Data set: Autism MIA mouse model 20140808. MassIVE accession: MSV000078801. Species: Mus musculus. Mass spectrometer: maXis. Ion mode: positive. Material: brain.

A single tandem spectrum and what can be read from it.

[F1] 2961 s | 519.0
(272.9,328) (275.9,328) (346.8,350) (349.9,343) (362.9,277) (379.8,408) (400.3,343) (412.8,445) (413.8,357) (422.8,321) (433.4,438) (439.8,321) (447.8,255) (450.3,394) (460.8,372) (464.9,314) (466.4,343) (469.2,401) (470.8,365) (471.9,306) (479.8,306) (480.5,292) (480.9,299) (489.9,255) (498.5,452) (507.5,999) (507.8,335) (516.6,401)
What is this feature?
Reads as inorganic or metal-containing ion. (p = 0.65)
